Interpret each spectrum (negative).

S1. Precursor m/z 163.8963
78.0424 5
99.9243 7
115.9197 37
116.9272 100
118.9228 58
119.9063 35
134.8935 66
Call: Reads as inorganic or metal-containing ion. Observed at 136 s. Energy setting: 21.5.

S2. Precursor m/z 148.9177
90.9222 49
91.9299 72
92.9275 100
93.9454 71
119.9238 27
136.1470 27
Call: Reads as inorganic or metal-containing ion. Observed at 138 s. Energy setting: 21.5.

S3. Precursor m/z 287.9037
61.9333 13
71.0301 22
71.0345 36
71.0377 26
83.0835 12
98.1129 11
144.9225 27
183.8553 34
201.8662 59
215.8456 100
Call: Reads as inorganic or metal-containing ion. Observed at 137 s. Energy setting: 21.5.

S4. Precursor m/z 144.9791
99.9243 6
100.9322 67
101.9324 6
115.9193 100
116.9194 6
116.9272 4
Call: Reads as inorganic or metal-containing ion. The spectrum may be mixed. Observed at 138 s. Energy setting: 21.5.

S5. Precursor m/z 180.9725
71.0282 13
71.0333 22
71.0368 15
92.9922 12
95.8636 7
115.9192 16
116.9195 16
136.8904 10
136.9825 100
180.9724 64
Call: Reads as inorganic or metal-containing ion. Observed at 137 s. Energy setting: 21.5.

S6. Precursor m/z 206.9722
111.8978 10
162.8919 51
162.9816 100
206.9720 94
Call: Reads as inorganic or metal-containing ion. This scan alone may not settle the call. Observed at 137 s. Energy setting: 21.5.

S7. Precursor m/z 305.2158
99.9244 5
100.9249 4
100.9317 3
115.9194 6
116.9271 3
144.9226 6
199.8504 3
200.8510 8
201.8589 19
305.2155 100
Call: Tentative composition C16H33O3S-. The spectrum may be mixed. Observed at 136 s. Energy setting: 21.5.

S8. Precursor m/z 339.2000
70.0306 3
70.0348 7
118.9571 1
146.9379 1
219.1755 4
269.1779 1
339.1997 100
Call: Ion formula C19H31O3S-; adduct and structure open. This scan alone may not settle the call. Observed at 137 s. Energy setting: 21.5.

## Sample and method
Sample origin: Solanum lycopersicum
MS platform: Thermo Q Exactive Plus Orbitrap
Preparation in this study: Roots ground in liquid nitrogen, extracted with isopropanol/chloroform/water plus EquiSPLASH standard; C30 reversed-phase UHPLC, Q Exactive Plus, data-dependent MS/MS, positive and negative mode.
This injection: treatment: control (no waterlogging); method: C30 reversed phase, negative mode; extract: isopropanol/chloroform/methanol lipid extraction; strain: Moneymaker; material: roots
Project: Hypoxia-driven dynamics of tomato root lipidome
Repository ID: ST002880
